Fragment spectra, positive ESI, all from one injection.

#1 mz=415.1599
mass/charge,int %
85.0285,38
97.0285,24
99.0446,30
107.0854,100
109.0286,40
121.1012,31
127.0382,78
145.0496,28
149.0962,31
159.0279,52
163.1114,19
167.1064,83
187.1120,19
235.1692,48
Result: Likely formula C19H26O10 ([M+H]+, ion C19H27O10+). Estimated probability 0.82. RT = 3.9 min.
Assigned peaks: 85.0285 = C4H5O2+; 97.0285 = C5H5O2+; 99.0446 = C5H7O2+; 107.0854 = C8H11+; 109.0286 = C6H5O2+; 121.1012 = C9H13+; 127.0382 = C6H7O3+; 145.0496 = C6H9O4+; 149.0962 = C10H13O+; 159.0279 = C6H7O5+; 163.1114 = C11H15O+; 167.1064 = C10H15O2+; 187.1120 = C13H15O+; 235.1692 = C15H23O2+ (loss of C4H4O8)

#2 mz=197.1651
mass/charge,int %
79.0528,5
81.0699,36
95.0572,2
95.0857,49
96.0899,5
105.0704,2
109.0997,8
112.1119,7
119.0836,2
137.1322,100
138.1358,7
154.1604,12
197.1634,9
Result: Likely formula C11H20N2O ([M+H]+, ion C11H21N2O+). Estimated probability 0.85. RT = 3.9 min.
Assigned peaks: 81.0699 = C6H9+ (loss of C5H12N2O); 95.0857 = C7H11+ (loss of C4H10N2O); 112.1119 = C7H14N+ (loss of C4H7NO); 137.1322 = C10H17+ (loss of CH4N2O); 197.1634 = C11H21N2O+ precursor
Chance of each structure for C11H20N2O [M+H]+: 0.17 (1,7,7-trimethyl-2-bicyclo[2.2.1]heptanyl)urea, CC1(C)C2CCC1(C)C(NC(N)=O)C2; 0.16 (1,3,3-trimethyl-2-bicyclo[2.2.1]heptanyl)urea, CC12CCC(C1)C(C)(C)C2NC(N)=O; 0.03 (5-isocyanato-1,3,3-trimethylcyclohexyl)methanamine, CC1(C)CC(N=C=O)CC(C)(CN)C1; 0.64 none of these

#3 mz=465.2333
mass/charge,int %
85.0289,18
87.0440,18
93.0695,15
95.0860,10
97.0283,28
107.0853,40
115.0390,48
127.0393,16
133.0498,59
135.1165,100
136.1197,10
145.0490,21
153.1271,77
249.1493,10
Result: Likely formula C21H36O11 ([M+H]+, ion C21H37O11+). Estimated probability 0.89. RT = 3.9 min.
Assigned peaks: 85.0289 = C4H5O2+; 87.0440 = C4H7O2+; 93.0695 = C7H9+; 95.0860 = C7H11+; 97.0283 = C5H5O2+; 107.0853 = C8H11+; 115.0390 = C5H7O3+; 127.0393 = C6H7O3+; 133.0498 = C5H9O4+; 135.1165 = C10H15+; 145.0490 = C6H9O4+; 153.1271 = C10H17O+

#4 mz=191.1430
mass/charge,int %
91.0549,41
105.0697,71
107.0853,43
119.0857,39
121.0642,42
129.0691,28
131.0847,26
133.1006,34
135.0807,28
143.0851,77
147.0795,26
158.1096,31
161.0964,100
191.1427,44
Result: The ion is C13H19O+. A better scan would help confirm this. Estimated probability 0.98. RT = 4.0 min.
Assigned peaks: 91.0549 = C7H7+ (loss of C6H12O); 105.0697 = C8H9+ (loss of C5H10O); 107.0853 = C8H11+ (loss of C5H8O); 119.0857 = C9H11+ (loss of C4H8O); 121.0642 = C8H9O+ (loss of C5H10); 129.0691 = C10H9+ (loss of C3H10O); 131.0847 = C10H11+ (loss of C3H8O); 133.1006 = C10H13+ (loss of C3H6O); 135.0807 = C9H11O+ (loss of C4H8); 143.0851 = C11H11+ (loss of C2H8O); 147.0795 = C10H11O+ (loss of C3H8); 158.1096 = C12H14+•; 161.0964 = C11H13O+ (loss of C2H6); 191.1427 = C13H19O+ precursor

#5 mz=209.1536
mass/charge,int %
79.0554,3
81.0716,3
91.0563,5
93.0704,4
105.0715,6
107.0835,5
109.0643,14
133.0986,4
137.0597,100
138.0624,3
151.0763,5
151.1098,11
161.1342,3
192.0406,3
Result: Likely formula C13H20O2 ([M+H]+, ion C13H21O2+). Estimated probability 0.84. RT = 4.0 min.
Assigned peaks: 109.0643 = C7H9O+ (loss of C6H12O); 137.0597 = C8H9O2+ (loss of C5H12)
Chance of each structure for C13H20O2 [M+H]+: 0.10 4-hexyl-2-methoxyphenol, CCCCCCc1ccc(O)c(OC)c1; 0.90 none of these

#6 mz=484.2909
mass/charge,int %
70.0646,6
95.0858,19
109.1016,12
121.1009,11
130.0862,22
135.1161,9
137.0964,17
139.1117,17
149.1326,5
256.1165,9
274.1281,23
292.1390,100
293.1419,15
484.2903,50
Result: Tentative composition C25H42NO8+. Estimated probability 0.57. RT = 4.0 min.
Assigned peaks: 70.0646 = C4H8N+; 95.0858 = C7H11+; 109.1016 = C8H13+; 121.1009 = C9H13+; 130.0862 = C6H12NO2+; 135.1161 = C10H15+; 137.0964 = C9H13O+; 139.1117 = C9H15O+; 149.1326 = C11H17+; 274.1281 = C12H20NO6+; 292.1390 = C12H22NO7+ (loss of C13H20O); 484.2903 = C25H42NO8+ precursor

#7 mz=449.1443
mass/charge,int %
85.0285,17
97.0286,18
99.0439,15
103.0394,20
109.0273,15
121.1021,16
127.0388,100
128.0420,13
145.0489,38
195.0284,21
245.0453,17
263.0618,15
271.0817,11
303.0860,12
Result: Likely formula C22H24O10 ([M+H]+, ion C22H25O10+). Estimated probability 0.70. RT = 4.1 min.
Assigned peaks: 85.0285 = C4H5O2+; 97.0286 = C5H5O2+; 99.0439 = C5H7O2+; 103.0394 = C4H7O3+; 127.0388 = C6H7O3+; 145.0489 = C6H9O4+; 195.0284 = C9H7O5+; 271.0817 = C12H15O7+ (loss of C10H10O3); 303.0860 = C16H15O6+ (loss of C6H10O4)

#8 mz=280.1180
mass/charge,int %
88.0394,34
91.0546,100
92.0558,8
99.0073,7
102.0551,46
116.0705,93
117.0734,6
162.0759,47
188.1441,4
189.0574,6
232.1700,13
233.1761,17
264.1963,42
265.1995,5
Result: Tentatively 4-ethoxy-4-oxo-2-[(2-phenylacetyl)amino]butanoic acid, CCOC(=O)CC(NC(=O)Cc1ccccc1)C(=O)O or a related isomer (C14H17NO5, [M+H]+). Estimated probability 0.50. RT = 4.1 min.
Assigned peaks: 88.0394 = C3H6NO2+ (loss of C11H12O3); 91.0546 = C7H7+ (loss of C7H11NO5); 99.0073 = C4H3O3+ (loss of C10H15NO2); 102.0551 = C4H8NO2+ (loss of C10H10O3); 116.0705 = C5H10NO2+ (loss of C9H8O3); 162.0759 = C6H12NO4+ (loss of C8H6O)
Chance of each structure for C14H17NO5 [M+H]+: 0.28 4-ethoxy-4-oxo-2-[(2-phenylacetyl)amino]butanoic acid, CCOC(=O)CC(NC(=O)Cc1ccccc1)C(=O)O; 0.72 none of these

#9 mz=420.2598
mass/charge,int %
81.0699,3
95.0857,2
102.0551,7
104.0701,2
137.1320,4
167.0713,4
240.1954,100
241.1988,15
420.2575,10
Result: Precursor loses C6H12O6 to 240.1954. By mass alone: 102.0551 C4H8NO2+. Tentative formulas, best first: C20H38NO8+ (72% of fragment height); C21H42NO3S2+ (83% of fragment height). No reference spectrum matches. RT = 4.2 min

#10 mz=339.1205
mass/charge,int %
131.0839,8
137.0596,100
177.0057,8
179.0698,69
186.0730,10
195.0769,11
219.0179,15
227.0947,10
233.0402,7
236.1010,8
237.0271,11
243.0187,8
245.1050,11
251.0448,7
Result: Tentative composition C18H20NaO5+. Estimated probability 0.57. RT = 4.2 min.
Assigned peaks: 137.0596 = C8H9O2+; 179.0698 = C10H11O3+ (loss of C8H9NaO2); 195.0769 = C12H12NaO+ (loss of C6H8O4)

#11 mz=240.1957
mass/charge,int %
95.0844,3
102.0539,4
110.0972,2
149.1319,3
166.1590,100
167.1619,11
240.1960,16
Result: Likely formula C14H25NO2 ([M+H]+, ion C14H26NO2+). Estimated probability 0.87. RT = 4.2 min.
Assigned peaks: 166.1590 = C11H20N+ (loss of C3H6O2); 240.1960 = C14H26NO2+ precursor

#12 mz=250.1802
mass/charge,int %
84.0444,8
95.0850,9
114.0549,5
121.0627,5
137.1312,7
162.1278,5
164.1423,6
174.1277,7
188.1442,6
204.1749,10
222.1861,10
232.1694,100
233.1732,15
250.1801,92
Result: Likely formula C15H23NO2 ([M+H]+, ion C15H24NO2+). Estimated probability 0.76. RT = 4.2 min.
Assigned peaks: 84.0444 = C4H6NO+ (loss of C11H18O); 95.0850 = C7H11+ (loss of C8H13NO2); 114.0549 = C5H8NO2+ (loss of C10H16); 162.1278 = C11H16N+ (loss of C4H8O2); 164.1423 = C11H18N+ (loss of C4H6O2); 174.1277 = C12H16N+ (loss of C3H8O2); 204.1749 = C14H22N+ (loss of CH2O2); 232.1694 = C15H22NO+ (loss of H2O); 250.1801 = C15H24NO2+ precursor

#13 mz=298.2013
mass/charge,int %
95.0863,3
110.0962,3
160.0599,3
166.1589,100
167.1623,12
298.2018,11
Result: Likely formula C16H27NO4 ([M+H]+, ion C16H28NO4+). Estimated probability 0.73. RT = 4.2 min.
Assigned peaks: 166.1589 = C11H20N+ (loss of C5H8O4); 298.2018 = C16H28NO4+ precursor

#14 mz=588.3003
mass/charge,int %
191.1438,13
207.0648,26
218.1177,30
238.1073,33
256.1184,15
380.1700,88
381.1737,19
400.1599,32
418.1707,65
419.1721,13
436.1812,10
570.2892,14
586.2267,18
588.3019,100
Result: Precursor loses H2O to 570.2892. Formula: undetermined. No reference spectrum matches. RT = 4.2 min

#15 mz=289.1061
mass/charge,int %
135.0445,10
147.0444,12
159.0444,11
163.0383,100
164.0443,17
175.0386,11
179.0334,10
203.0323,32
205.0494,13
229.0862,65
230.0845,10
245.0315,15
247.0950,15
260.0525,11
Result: Tentative composition C16H17O5+. Estimated probability 0.78. RT = 4.3 min.
Assigned peaks: 135.0445 = C8H7O2+ (loss of C8H10O3); 147.0444 = C9H7O2+ (loss of C7H10O3); 159.0444 = C10H7O2+ (loss of C6H10O3); 163.0383 = C9H7O3+ (loss of C7H10O2); 175.0386 = C10H7O3+ (loss of C6H10O2); 179.0334 = C9H7O4+ (loss of C7H10O); 205.0494 = C11H9O4+ (loss of C5H8O); 229.0862 = C14H13O3+ (loss of C2H4O2)

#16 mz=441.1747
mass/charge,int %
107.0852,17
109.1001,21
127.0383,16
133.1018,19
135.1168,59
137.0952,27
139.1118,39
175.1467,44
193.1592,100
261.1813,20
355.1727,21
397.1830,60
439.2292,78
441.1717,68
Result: Likely formula C19H30O10 ([M+Na]+, ion C19H30NaO10+). A better scan would help confirm this. Estimated probability 0.83. RT = 4.3 min.
Assigned peaks: 107.0852 = C8H11+; 109.1001 = C8H13+; 127.0383 = C6H7O3+; 133.1018 = C10H13+; 135.1168 = C10H15+; 137.0952 = C9H13O+; 139.1118 = C9H15O+; 193.1592 = C13H21O+; 261.1813 = C15H26NaO2+ (loss of C4H4O8); 355.1727 = C16H28NaO7+ (loss of C3H2O3); 397.1830 = C18H30NaO8+ (loss of CO2); 441.1717 = C19H30NaO10+ precursor

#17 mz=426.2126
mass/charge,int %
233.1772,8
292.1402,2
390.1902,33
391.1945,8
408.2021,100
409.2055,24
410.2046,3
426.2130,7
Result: Tentative composition C21H32NO8+. Estimated probability 0.65. RT = 4.3 min.
Assigned peaks: 390.1902 = C21H28NO6+ (loss of 2 H2O); 408.2021 = C21H30NO7+ (loss of H2O); 426.2130 = C21H32NO8+ precursor

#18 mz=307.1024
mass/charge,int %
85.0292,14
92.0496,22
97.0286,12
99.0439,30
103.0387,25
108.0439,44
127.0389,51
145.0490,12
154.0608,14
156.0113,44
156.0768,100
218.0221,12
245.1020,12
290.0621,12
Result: The ion is C12H19O9+. A better scan would help confirm this. RT = 4.4 min

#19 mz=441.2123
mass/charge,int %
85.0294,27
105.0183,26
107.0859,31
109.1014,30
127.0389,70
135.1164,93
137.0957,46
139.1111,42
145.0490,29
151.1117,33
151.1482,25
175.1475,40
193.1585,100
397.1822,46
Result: Likely formula C22H32O9 ([M+H]+, ion C22H33O9+). Estimated probability 0.80. RT = 4.4 min.
Assigned peaks: 105.0183 = C3H5O4+; 107.0859 = C8H11+; 109.1014 = C8H13+; 127.0389 = C6H7O3+; 135.1164 = C10H15+; 137.0957 = C9H13O+; 139.1111 = C9H15O+; 145.0490 = C6H9O4+; 151.1117 = C10H15O+; 151.1482 = C11H19+; 175.1475 = C13H19+; 193.1585 = C13H21O+

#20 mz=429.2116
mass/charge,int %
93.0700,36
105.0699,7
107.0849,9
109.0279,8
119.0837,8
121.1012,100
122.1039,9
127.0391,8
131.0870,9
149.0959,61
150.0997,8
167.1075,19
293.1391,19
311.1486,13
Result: Likely formula C21H32O9 ([M+H]+, ion C21H33O9+). Estimated probability 0.72. RT = 4.5 min.
Assigned peaks: 93.0700 = C7H9+; 105.0699 = C8H9+; 107.0849 = C8H11+; 109.0279 = C6H5O2+; 121.1012 = C9H13+; 127.0391 = C6H7O3+; 149.0959 = C10H13O+; 311.1486 = C16H23O6+ (loss of C5H10O3)

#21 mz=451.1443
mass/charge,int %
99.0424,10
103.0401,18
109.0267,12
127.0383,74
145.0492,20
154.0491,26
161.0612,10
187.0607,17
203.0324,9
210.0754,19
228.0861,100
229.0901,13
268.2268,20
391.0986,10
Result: Tentative composition C18H27O13+. RT = 4.5 min

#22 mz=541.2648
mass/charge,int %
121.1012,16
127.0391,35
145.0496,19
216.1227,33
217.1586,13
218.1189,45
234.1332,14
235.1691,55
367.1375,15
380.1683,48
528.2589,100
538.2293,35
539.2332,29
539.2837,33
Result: Tentative composition C27H41O11+. RT = 4.5 min

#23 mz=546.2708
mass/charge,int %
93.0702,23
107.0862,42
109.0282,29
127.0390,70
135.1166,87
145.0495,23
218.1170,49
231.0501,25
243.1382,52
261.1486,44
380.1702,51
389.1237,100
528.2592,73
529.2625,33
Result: Precursor loses H2O to 528.2592. By mass alone: 145.0495 C6H9O4+, 135.1166 C10H15+, 127.0390 C6H7O3+, 109.0282 C6H5O2+, 93.0702 C7H9+. Formula: undetermined. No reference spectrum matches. RT = 4.6 min

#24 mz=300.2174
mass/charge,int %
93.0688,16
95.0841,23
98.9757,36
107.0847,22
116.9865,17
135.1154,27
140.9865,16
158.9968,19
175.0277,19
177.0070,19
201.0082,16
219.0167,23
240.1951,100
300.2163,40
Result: Tentative composition C16H30NO4+. This spectrum alone may not be enough to confirm it. Much of the strong signal is not assigned to this ion. RT = 4.6 min

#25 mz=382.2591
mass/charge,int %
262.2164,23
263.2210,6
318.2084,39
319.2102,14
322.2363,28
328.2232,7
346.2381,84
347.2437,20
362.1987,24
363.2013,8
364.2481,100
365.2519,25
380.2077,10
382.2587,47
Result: Likely formula C21H35NO5 ([M+H]+, ion C21H36NO5+). Estimated probability 0.78. RT = 4.6 min.
Assigned peaks: 262.2164 = C17H28NO+ (loss of C4H8O4); 322.2363 = C19H32NO3+ (loss of C2H4O2); 346.2381 = C21H32NO3+ (loss of 2 H2O); 364.2481 = C21H34NO4+ (loss of H2O); 382.2587 = C21H36NO5+ precursor

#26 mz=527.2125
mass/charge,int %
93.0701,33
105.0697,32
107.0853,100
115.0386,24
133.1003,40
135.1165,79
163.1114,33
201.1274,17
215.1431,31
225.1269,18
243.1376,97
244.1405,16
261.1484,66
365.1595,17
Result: Tentative composition C25H35O12+. Estimated probability 0.70. RT = 4.6 min.
Assigned peaks: 93.0701 = C7H9+; 105.0697 = C8H9+; 107.0853 = C8H11+; 115.0386 = C5H7O3+; 133.1003 = C10H13+; 135.1165 = C10H15+; 163.1114 = C11H15O+; 201.1274 = C14H17O+; 215.1431 = C15H19O+; 225.1269 = C16H17O+; 243.1376 = C16H19O2+; 261.1484 = C16H21O3+; 365.1595 = C19H25O7+ (loss of C6H10O5)

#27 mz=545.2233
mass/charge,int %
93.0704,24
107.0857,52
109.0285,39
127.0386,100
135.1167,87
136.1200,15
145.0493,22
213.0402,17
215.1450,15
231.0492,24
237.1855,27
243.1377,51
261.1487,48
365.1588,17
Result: Likely formula C25H36O13 ([M+H]+, ion C25H37O13+). Estimated probability 0.85. RT = 4.6 min.
Assigned peaks: 93.0704 = C7H9+; 107.0857 = C8H11+; 109.0285 = C6H5O2+; 127.0386 = C6H7O3+; 135.1167 = C10H15+; 145.0493 = C6H9O4+; 231.0492 = C9H11O7+; 237.1855 = C15H25O2+; 243.1377 = C16H19O2+; 261.1487 = C16H21O3+; 365.1588 = C19H25O7+ (loss of C6H12O6)

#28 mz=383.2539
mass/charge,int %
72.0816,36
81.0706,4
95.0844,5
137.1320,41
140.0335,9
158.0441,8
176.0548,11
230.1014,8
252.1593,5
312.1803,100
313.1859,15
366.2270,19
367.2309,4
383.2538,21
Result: Tentative composition C20H35N2O5+. Estimated probability 0.55. RT = 4.6 min.
Assigned peaks: 72.0816 = C4H10N+; 81.0706 = C6H9+; 137.1320 = C10H17+; 140.0335 = C6H6NO3+; 158.0441 = C6H8NO4+; 176.0548 = C6H10NO5+; 230.1014 = C10H16NO5+ (loss of C10H19N); 252.1593 = C14H22NO3+ (loss of C6H13NO2); 312.1803 = C16H26NO5+ (loss of C4H9N); 366.2270 = C20H32NO5+ (loss of NH3); 383.2538 = C20H35N2O5+ precursor

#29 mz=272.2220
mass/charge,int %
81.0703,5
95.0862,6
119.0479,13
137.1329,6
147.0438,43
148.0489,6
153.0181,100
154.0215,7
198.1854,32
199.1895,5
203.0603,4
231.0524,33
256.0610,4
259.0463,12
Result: Tentative composition C15H30NO3+. Another ion of the same compound would help confirm this. Much of the strong signal is not assigned to this ion. RT = 4.8 min

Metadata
Source given for the study: food metagenome
Instrument: maXis
Material: polluted grapefruit outer skin, washed, unexposed to air
Method: dilution 1x
Extract: ethanol
Dataset: GFOP - Food - Plate16 fruit/veg
Accession: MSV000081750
